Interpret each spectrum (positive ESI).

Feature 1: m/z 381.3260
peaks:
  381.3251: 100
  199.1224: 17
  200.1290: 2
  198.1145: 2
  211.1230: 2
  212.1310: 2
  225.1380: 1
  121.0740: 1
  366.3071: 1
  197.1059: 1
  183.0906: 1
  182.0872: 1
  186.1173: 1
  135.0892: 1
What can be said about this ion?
Tentative composition C26H41N2+. This scan alone may not settle the call. Retention time: 523 s.
Peak assignments: 183.0906 = C12H11N2+ (loss of C14H30); 197.1059 = C13H13N2+ (loss of C13H28); 199.1224 = C13H15N2+ (loss of C13H26); 200.1290 = C13H16N2+•; 211.1230 = C14H15N2+ (loss of C12H26); 225.1380 = C15H17N2+ (loss of C11H24); 381.3251 = precursor

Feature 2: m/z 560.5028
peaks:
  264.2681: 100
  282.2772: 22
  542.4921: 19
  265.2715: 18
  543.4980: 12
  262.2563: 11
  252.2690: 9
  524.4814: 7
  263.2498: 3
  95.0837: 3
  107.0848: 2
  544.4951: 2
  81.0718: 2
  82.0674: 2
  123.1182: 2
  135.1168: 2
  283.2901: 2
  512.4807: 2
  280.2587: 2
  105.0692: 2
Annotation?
Tentatively the lipid Cer 36:4;O2 (C36H65NO3, [M+H]+). Retention time: 523 s.
Peak assignments: 252.2690 = C17H34N+; 264.2681 = C18H34N+; 282.2772 = C18H36NO+; 524.4814 = C36H62NO+ (loss of 2 H2O); 542.4921 = C36H64NO2+ (loss of H2O); 543.4980 = C36H65NO2+•

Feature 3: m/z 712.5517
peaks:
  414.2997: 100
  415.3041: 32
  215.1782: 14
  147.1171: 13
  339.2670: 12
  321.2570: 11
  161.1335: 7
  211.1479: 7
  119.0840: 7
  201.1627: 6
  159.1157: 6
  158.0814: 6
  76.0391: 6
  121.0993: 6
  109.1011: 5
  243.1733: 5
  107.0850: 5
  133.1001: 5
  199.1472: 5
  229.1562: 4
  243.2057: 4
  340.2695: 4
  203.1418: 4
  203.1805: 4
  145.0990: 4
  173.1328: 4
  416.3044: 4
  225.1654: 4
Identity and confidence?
[M+H]+ of C44H73NO6; a weak lead is CCCCCC=CCC=CCCCCCCCC(=O)OC1CCC2(C)C(CCC3C2CC(O)C2(C)C(C(C)CCC(=O)NCC(=O)O)CCC32)C1 or something close to it. Likely class: Steroids and steroid derivatives. Retention time: 523 s.
Candidates for C44H73NO6 [M+H]+, with the chance of each: 0.41 CCCCCC=CCC=CCCCCCCCC(=O)OC1CCC2(C)C(CCC3C2CC(O)C2(C)C(C(C)CCC(=O)NCC(=O)O)CCC32)C1; 0.06 CCCCCC=CCC=CCCCCCCCC(=O)OC1CCC2(C)C(C1)CC(O)C1C2CCC2(C)C(C(C)CCC(=O)NCC(=O)O)CCC12 (in silico); 0.53 none of these
Peak assignments: 76.0391 = C2H6NO2+; 107.0850 = C8H11+; 109.1011 = C8H13+; 133.1001 = C10H13+; 147.1171 = C11H15+; 158.0814 = C7H12NO3+; 159.1157 = C12H15+; 199.1472 = C15H19+; 201.1627 = C15H21+; 203.1418 = C14H19O+; 211.1479 = C16H19+; 215.1782 = C16H23+; 243.1733 = C17H23O+; 321.2570 = C24H33+; 339.2670 = C24H35O+; 414.2997 = C26H40NO3+

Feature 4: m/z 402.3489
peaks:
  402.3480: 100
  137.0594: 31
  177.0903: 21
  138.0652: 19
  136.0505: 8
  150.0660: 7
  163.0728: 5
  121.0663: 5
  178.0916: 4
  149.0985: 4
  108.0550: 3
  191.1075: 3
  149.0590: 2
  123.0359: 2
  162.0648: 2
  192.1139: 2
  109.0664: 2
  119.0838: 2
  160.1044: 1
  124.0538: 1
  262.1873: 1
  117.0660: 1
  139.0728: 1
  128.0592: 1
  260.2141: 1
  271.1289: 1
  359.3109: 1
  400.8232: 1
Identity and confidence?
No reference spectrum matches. No formula scored well. Fragments with one fitting formula: 138.0652 C6H8N3O+, 108.0550 C5H6N3+. Retention time: 524 s.

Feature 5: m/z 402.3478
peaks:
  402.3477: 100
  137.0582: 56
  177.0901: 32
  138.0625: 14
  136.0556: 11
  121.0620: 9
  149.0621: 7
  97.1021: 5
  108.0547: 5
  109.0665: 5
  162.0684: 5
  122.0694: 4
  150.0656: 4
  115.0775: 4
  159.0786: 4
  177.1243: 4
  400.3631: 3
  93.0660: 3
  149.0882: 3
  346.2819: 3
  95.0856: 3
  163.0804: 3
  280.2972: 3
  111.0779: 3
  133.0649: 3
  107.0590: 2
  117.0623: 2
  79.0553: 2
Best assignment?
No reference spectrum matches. Formula candidates: C25H44N3O+ (44% of fragment height). Fragments with one fitting formula: 108.0547 C5H6N3+, 97.1021 C7H13+. Retention time: 525 s.

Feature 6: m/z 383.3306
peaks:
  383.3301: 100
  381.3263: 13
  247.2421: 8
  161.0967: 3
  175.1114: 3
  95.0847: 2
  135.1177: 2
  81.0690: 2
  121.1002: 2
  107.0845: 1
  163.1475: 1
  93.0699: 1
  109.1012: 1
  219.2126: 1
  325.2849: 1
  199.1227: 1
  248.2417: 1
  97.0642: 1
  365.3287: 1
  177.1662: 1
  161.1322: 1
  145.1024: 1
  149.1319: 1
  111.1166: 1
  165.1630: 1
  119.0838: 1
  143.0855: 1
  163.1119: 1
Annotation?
Tentative composition C27H43O+. Retention time: 526 s.
Candidates for C27H42O [M+H]+, with the chance of each: 0.26 CC(C)CCCC(C)C1CCC2C3CCC4=CC(=O)CCC4(C)C3=CCC12C; 0.05 3,5-cholestadien-7-one, CC(C)CCCC(C)C1CCC2C3C(=O)C=C4C=CCCC4(C)C3CCC12C; 0.69 none of these
Peak assignments: 81.0690 = C6H9+; 93.0699 = C7H9+; 95.0847 = C7H11+; 97.0642 = C6H9O+; 107.0845 = C8H11+; 109.1012 = C8H13+; 111.1166 = C8H15+; 121.1002 = C9H13+; 143.0855 = C11H11+; 149.1319 = C11H17+; 161.0967 = C11H13O+; 161.1322 = C12H17+; 163.1119 = C11H15O+; 163.1475 = C12H19+; 165.1630 = C12H21+; 175.1114 = C12H15O+; 247.2421 = C18H31+ (loss of C9H12O)

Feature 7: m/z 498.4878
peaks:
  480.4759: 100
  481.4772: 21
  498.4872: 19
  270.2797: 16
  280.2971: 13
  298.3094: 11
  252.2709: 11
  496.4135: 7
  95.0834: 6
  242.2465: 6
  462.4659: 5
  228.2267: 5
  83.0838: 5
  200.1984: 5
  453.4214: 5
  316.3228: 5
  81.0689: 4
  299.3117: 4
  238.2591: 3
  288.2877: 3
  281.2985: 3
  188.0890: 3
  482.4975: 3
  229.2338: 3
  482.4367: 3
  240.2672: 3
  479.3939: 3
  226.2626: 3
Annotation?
Tentatively the lipid Cer 31:0;O2 (C31H63NO3, [M+H]+). This scan alone may not settle the call. Retention time: 526 s.
Peak assignments: 81.0689 = C6H9+; 242.2465 = C15H32NO+; 270.2797 = C17H36NO+; 298.3094 = C19H40NO+; 462.4659 = C31H60NO+ (loss of 2 H2O); 480.4759 = C31H62NO2+ (loss of H2O); 498.4872 = precursor

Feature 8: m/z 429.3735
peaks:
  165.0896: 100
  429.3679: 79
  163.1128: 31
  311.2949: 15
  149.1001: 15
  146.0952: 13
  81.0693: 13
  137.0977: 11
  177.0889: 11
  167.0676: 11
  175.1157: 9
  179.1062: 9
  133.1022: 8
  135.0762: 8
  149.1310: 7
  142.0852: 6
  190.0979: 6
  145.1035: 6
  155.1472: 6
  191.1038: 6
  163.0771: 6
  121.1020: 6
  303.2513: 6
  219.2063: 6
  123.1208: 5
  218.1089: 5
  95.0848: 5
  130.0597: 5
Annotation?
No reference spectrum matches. No formula scored well. Fragments with one fitting formula: 95.0848 C7H11+, 81.0693 C6H9+. Retention time: 526 s.

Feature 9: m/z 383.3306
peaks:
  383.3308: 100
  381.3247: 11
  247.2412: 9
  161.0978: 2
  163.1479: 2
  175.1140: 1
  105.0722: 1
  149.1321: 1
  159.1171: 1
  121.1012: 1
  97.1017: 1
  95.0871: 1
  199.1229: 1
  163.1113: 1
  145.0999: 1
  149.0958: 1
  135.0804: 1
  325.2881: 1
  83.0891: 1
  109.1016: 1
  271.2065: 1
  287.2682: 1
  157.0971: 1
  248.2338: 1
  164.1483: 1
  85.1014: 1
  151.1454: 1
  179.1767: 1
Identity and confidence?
C27H43O+; most likely C27H42O as [M+H]+. No structure assigned. Retention time: 526 s.

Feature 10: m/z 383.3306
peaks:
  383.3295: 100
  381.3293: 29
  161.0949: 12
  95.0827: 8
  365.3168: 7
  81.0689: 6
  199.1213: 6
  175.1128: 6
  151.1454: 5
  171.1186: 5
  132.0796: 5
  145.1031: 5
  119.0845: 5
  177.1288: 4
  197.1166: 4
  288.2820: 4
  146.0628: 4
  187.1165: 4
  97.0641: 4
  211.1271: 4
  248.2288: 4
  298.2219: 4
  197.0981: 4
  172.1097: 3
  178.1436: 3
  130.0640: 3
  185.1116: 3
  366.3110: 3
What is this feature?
Tentative composition C27H43O+. This scan alone may not settle the call. Retention time: 527 s.

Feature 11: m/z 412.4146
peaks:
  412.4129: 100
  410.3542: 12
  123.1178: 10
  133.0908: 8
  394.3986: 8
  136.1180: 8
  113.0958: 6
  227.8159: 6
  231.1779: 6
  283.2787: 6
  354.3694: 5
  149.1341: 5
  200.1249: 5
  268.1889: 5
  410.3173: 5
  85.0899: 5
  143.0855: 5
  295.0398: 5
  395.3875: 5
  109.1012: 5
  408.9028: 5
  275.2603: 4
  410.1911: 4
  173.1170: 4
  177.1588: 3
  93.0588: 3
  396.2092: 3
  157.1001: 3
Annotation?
Tentative composition C26H54NO2+. Retention time: 528 s.

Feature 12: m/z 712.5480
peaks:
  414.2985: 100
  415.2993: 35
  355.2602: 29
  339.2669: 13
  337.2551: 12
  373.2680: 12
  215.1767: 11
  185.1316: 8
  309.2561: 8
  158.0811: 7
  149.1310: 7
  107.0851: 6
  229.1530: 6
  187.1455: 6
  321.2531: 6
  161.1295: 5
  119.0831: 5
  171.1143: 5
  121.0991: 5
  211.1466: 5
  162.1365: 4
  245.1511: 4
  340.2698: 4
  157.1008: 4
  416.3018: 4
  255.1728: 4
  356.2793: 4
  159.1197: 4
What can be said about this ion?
Tentative composition C44H74NO6+. Retention time: 529 s.
Candidates for C44H73NO6 [M+H]+, with the chance of each: 0.34 CCCCCC=CCC=CCCCCCCCC(=O)OC1CCC2(C)C(CCC3C2CC(O)C2(C)C(C(C)CCC(=O)NCC(=O)O)CCC32)C1; 0.66 none of these
Peak assignments: 107.0851 = C8H11+; 158.0811 = C7H12NO3+; 185.1316 = C14H17+; 211.1466 = C16H19+; 309.2561 = C23H33+; 339.2669 = C24H35O+; 355.2602 = C24H35O2+; 414.2985 = C26H40NO3+

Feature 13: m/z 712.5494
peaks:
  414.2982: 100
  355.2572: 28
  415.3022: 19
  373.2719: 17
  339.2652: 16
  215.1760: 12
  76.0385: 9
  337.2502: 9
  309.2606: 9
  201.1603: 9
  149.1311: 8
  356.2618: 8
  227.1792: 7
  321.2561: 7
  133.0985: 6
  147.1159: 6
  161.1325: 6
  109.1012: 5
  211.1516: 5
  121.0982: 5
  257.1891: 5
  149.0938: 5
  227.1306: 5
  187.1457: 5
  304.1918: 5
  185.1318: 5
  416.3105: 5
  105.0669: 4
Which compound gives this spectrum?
Tentative composition C44H74NO6+. Retention time: 529 s.
Candidates for C44H73NO6 [M+H]+, with the chance of each: 0.32 CCCCCC=CCC=CCCCCCCCC(=O)OC1CCC2(C)C(CCC3C2CC(O)C2(C)C(C(C)CCC(=O)NCC(=O)O)CCC32)C1; 0.68 none of these
Peak assignments: 76.0385 = C2H6NO2+; 109.1012 = C8H13+; 147.1159 = C11H15+; 149.1311 = C11H17+; 161.1325 = C12H17+; 185.1318 = C14H17+; 227.1792 = C17H23+; 257.1891 = C18H25O+; 304.1918 = C18H26NO3+; 321.2561 = C24H33+; 337.2502 = C24H33O+; 339.2652 = C24H35O+; 373.2719 = C24H37O3+; 414.2982 = C26H40NO3+

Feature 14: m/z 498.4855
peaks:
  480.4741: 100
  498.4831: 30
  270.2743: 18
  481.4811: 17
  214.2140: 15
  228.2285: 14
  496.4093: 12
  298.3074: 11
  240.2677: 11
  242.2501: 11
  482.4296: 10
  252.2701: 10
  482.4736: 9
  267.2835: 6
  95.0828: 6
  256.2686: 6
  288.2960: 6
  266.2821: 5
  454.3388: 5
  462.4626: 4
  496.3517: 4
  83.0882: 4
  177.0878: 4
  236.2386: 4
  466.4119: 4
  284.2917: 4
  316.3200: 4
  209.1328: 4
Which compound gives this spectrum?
Likely the lipid Cer 31:0;O2 (C31H63NO3, [M+H]+). Retention time: 530 s.
Peak assignments: 240.2677 = C16H34N+; 266.2821 = C18H36N+; 480.4741 = C31H62NO2+ (loss of H2O); 498.4831 = precursor

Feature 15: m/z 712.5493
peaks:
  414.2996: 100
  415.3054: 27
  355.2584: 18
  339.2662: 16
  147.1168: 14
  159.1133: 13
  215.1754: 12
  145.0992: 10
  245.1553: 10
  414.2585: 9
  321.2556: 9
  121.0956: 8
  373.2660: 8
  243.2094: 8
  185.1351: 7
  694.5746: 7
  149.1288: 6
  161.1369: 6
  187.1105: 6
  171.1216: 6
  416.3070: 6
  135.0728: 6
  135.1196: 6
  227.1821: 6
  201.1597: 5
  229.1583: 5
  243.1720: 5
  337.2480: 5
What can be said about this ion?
Tentative composition C44H74NO6+. Retention time: 530 s.
Candidates for C44H73NO6 [M+H]+, with the chance of each: 0.25 CCCCCC=CCC=CCCCCCCCC(=O)OC1CCC2(C)C(CCC3C2CC(O)C2(C)C(C(C)CCC(=O)NCC(=O)O)CCC32)C1; 0.75 none of these
Peak assignments: 147.1168 = C11H15+; 187.1105 = C13H15O+; 229.1583 = C16H21O+; 243.2094 = C18H27+; 321.2556 = C24H33+; 339.2662 = C24H35O+; 414.2996 = C26H40NO3+

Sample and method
Species: Homo sapiens
MS platform: maXis
Sample metadata: extract: methanol-water (1:1); material: feces; clinical group: healthy; method: reverse phase C18, ESI positive, maXis II
Study: twin study
Keywords: fecal, NAFLD, twins
Repository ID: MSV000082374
